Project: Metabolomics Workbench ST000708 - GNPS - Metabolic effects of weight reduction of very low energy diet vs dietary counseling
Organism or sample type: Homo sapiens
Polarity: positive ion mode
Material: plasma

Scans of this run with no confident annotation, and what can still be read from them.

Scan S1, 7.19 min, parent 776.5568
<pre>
184.0758|1
294.3158|1
307.2977|1 [C21H39O+]
385.2737|25 [C25H37O3+]
392.2911|12 [C20H43NO4P+]
508.2846|2 [C27H43NO6P+]
635.5383|8 [C43H71O3+]
733.5177|2 [C43H74O7P+ (C2H5N lost)]
758.5552|1
774.0732|1
776.5574|100 [precursor]
</pre>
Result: Tentatively the lipid PE O-40:7 (C45H78NO7P, [M+H]+). (p = 0.51)

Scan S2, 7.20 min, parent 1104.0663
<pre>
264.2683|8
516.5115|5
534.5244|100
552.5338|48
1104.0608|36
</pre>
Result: Tentative composition C70H139N2O6+. Some main peaks are unassigned, so the spectrum may be mixed.

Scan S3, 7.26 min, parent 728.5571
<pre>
263.2365|3
294.3150|7 [C20H40N+]
306.2787|2
307.2999|8 [C21H39O+]
337.2734|100 [C21H37O3+]
339.2892|2
392.2921|85
460.2817|12 [C23H43NO6P+]
466.3299|3
569.5272|3
587.5394|48 [C39H71O3+]
710.5460|8 [C41H77NO6P+ (H2O lost)]
726.2339|3
728.5572|93 [precursor]
</pre>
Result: Tentatively the lipid PE O-36:3 (C41H78NO7P, [M+H]+). (p = 0.52)

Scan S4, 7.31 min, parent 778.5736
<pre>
294.3155|2
307.2993|2
361.2722|2 [C23H37O3+]
387.2892|50 [C25H39O3+]
392.2921|23
418.3088|2
510.2972|4 [C27H45NO6P+]
637.5549|17 [C43H73O3+]
760.5628|2 [C45H79NO6P+ (H2O lost)]
776.0889|1
778.5738|100 [precursor]
</pre>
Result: Tentatively the lipid PE O-40:6 (C45H80NO7P, [M+H]+). (p = 0.55)

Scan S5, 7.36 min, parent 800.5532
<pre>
124.9995|3
184.0722|100
185.0757|13
603.5308|5
659.5498|8
757.5133|19 [C43H75NaO7P+ (C2H5N lost)]
782.6555|5
798.0967|3
800.5491|70 [precursor]
</pre>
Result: Tentative composition C45H80NNaO7P+. Another ion of the same compound would help confirm this. (p = 0.57)

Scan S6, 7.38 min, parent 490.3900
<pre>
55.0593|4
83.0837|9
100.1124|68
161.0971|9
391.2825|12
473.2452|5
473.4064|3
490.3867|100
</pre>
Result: Small ions: 100.1124 C6H14N+. Tentative formulas, best first: C30H52NO4+ 0.38. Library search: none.

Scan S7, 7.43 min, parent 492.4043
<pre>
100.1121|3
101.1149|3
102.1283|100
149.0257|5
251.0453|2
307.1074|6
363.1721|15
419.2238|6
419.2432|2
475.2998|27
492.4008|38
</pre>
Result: Tentative composition C30H54NO4+. This spectrum alone may not be enough to confirm it. (p = 0.73)

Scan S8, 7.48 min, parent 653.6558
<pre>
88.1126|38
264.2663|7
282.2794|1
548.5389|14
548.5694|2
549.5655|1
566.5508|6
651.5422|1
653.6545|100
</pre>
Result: Small ions: 88.1126 C5H14N+. Tentative formulas, best first: C41H85N2O3+ 0.25. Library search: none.

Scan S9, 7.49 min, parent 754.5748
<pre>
294.3143|2
307.2987|2
363.2886|50 [C23H39O3+]
392.2918|27 [C20H43NO4P+]
486.2969|4 [C25H45NO6P+]
613.5530|16 [C41H73O3+]
736.5613|2 [C43H79NO6P+ (H2O lost)]
754.5728|100 [precursor]
</pre>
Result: Tentatively the lipid PE O-38:4 (C43H80NO7P, [M+H]+). (p = 0.60)

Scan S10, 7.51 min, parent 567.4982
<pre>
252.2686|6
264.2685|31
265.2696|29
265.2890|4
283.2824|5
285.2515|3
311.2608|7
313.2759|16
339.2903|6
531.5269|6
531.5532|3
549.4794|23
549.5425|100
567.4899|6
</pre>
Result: The ion is C35H67O5+. Some main peaks are unassigned, so the spectrum may be mixed.

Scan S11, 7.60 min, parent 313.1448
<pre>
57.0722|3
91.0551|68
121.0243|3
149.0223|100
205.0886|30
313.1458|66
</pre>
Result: Small ions: 91.0551 C7H7+. Possible markers: 91.0551 (benzyl or tropylium). Tentative formulas, best first: C10H26N4O3PS+ 0.11. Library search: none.

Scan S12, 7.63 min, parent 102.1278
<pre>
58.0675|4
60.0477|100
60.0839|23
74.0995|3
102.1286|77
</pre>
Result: Tentative composition C6H16N+. Some main peaks are unassigned, so the spectrum may be mixed.

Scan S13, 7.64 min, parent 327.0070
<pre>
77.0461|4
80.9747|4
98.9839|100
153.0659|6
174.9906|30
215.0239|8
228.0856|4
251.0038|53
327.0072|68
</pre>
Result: Ion C9H19Cl3O4P+, likely [M+H]+ of C9H18Cl3O4P; structure open. This scan alone may not settle the call. (p = 0.82).
Ranked candidates for C9H18Cl3O4P [M+H]+: Tris(1-chloro-2-propyl)phosphate, CC(CCl)OP(=O)(OC(C)CCl)OC(C)CCl (26%); Tris(3-chloropropyl) phosphate, O=P(OCCCCl)(OCCCCl)OCCCCl (3%); none of these (71%)

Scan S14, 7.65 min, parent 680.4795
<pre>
439.2024|6 [C26H32O4P+]
495.2648|22 [C30H40O4P+]
551.3273|27 [C34H48O4P+]
607.3887|38 [C38H56O4P+ (C4H11N lost)]
663.4505|100 [C42H64O4P+ (NH3 lost)]
680.4769|12 [precursor]
</pre>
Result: [M+NH4]+ of C42H63O4P, probably Tris(2,4-di-tert-butylphenyl)phosphate, CC(C)(C)c1ccc(OP(=O)(Oc2ccc(C(C)(C)C)cc2C(C)(C)C)Oc2ccc(C(C)(C)C)cc2C(C)(C)C)c(C(C)(C)C)c1. (p = 0.73).
Ranked candidates for C42H63O4P [M+NH4]+: Tris(2,4-di-tert-butylphenyl)phosphate, CC(C)(C)c1ccc(OP(=O)(Oc2ccc(C(C)(C)C)cc2C(C)(C)C)Oc2ccc(C(C)(C)C)cc2C(C)(C)C)c(C(C)(C)C)c1 (73%); tris(3,5-ditert-butylphenyl) phosphate, CC(C)(C)c1cc(OP(=O)(Oc2cc(C(C)(C)C)cc(C(C)(C)C)c2)Oc2cc(C(C)(C)C)cc(C(C)(C)C)c2)cc(C(C)(C)C)c1 (4%); none of these (23%)

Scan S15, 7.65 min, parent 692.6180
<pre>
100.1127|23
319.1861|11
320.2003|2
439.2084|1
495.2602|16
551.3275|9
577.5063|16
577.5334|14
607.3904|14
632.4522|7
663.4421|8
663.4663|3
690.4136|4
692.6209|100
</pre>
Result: Tentative composition C43H82NO5+. This scan alone may not settle the call.
